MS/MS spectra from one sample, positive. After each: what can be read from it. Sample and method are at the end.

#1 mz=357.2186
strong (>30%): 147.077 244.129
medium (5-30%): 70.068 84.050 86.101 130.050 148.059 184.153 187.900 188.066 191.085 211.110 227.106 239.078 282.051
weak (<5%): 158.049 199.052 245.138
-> Main product ions: 244.129 C10H18N3O4+, 188.066 C6H10N3O4+, 148.059 C5H10NO4+, 147.077 C5H11N2O3+, 130.050 C5H8NO3+. Tentatively Ile-Pro-Gln, CCC(C)C(N)C(=O)N1CCCC1C(=O)NC(CCC(N)=O)C(=O)O or a related isomer (C16H28N4O5, [M+H]+). Eluted at 1.3 min.
Ranked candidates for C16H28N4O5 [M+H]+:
- Ile-Pro-Gln, CCC(C)C(N)C(=O)N1CCCC1C(=O)NC(CCC(N)=O)C(=O)O (38%)
- Leu-Pro-Gln, CC(C)CC(N)C(=O)N1CCCC1C(=O)NC(CCC(N)=O)C(=O)O (20%)
- not listed (42%)

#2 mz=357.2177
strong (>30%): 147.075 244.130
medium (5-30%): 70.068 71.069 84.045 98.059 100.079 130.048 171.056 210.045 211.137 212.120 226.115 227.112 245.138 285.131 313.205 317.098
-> C16H29N4O5+; most likely C16H28N4O5 as [M+H]+. No structure assigned. A better scan would help confirm this. Eluted at 1.3 min.
Ranked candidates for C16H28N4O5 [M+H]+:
- Ile-Pro-Gln, CCC(C)C(N)C(=O)N1CCCC1C(=O)NC(CCC(N)=O)C(=O)O (10%)
- Leu-Pro-Gln, CC(C)CC(N)C(=O)N1CCCC1C(=O)NC(CCC(N)=O)C(=O)O (7%)
- not listed (83%)

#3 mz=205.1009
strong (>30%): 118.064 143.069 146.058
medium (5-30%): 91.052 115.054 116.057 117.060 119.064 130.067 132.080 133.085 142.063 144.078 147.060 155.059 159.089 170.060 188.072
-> Losses from the precursor: C2H5NO2 to 130.067. Fragment formulas: 188.072 C11H10NO2+, 118.064 C8H8N+, 115.054 C9H7+. Composition C11H13N2O2+; not identified further. Much of the strong signal is not assigned to this ion. Eluted at 1.4 min.

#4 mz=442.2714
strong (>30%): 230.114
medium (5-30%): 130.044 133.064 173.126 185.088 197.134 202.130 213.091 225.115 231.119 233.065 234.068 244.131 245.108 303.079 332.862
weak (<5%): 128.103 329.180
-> C20H36N5O6+; most likely C20H35N5O6 as [M+H]+. No structure assigned. A better scan would help confirm this. Eluted at 1.6 min.

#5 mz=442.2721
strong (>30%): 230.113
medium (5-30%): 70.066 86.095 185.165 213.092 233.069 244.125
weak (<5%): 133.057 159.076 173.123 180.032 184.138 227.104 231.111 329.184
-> Fragment formulas: 244.125 C5H18N5O6+, 230.113 C9H16N3O4+, 213.092 C14H13O2+, 70.066 C4H8N+. C20H36N5O6+; most likely C20H35N5O6 as [M+H]+. No structure assigned. Eluted at 1.7 min.
Ranked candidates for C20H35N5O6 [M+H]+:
- CCC(C)C(N)C(=O)NC(C(=O)N1CCCC1C(=O)NC(CC(N)=O)C(=O)O)C(C)C (in silico) (6%)
- CC(C)CC(N)C(=O)NC(C(=O)N1CCCC1C(=O)NC(CC(N)=O)C(=O)O)C(C)C (in silico) (4%)
- not listed (90%)

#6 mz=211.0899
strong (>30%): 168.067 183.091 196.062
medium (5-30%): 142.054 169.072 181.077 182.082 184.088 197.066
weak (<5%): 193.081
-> Peaks explained: 183.091 C12H11N2+, 181.077 C12H9N2+. Likely Pyocyanin, C[n+]1c2ccccc2nc2c([O-])cccc21 (C13H10N2O, [M+H]+). Class: Diazanaphthalenes. Eluted at 1.7 min.
Ranked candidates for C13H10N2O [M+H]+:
- Pyocyanin, C[n+]1c2ccccc2nc2c([O-])cccc21 (89%)
- not listed (11%)

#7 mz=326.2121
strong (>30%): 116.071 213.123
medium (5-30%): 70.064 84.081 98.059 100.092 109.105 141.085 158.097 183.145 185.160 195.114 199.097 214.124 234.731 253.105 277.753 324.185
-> Best ion formula, uncertain: C16H28N3O4+. A better scan would help confirm this. Eluted at 1.7 min.
Ranked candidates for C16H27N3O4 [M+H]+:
- Ile-Pro-Pro, CCC(C)C(N)C(=O)N1CCCC1C(=O)N1CCCC1C(=O)O (19%)
- Leu-Pro-Pro, CC(C)CC(N)C(=O)N1CCCC1C(=O)N1CCCC1C(=O)O (18%)
- Pro-Ile-Pro, CCC(C)C(NC(=O)C1CCCN1)C(=O)N1CCCC1C(=O)O (3%)
- not listed (60%)

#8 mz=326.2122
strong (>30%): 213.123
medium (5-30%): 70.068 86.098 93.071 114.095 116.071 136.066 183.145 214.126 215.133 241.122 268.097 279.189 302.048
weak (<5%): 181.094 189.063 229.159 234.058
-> Peaks explained: 213.123 C10H17N2O3+, 116.071 C5H10NO2+, 93.071 C7H9+, 86.098 C5H12N+. Tentatively Ile-Pro-Pro, CCC(C)C(N)C(=O)N1CCCC1C(=O)N1CCCC1C(=O)O or a related isomer (C16H27N3O4, [M+H]+). Eluted at 1.7 min.
Ranked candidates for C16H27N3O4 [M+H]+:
- Ile-Pro-Pro, CCC(C)C(N)C(=O)N1CCCC1C(=O)N1CCCC1C(=O)O (36%)
- Leu-Pro-Pro, CC(C)CC(N)C(=O)N1CCCC1C(=O)N1CCCC1C(=O)O (21%)
- not listed (43%)

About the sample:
Species: Pseudomonas aeruginosa
Instrument: microTOF LC
Extract: ethyl acetate/methanol
Strain: PA14
Genotype: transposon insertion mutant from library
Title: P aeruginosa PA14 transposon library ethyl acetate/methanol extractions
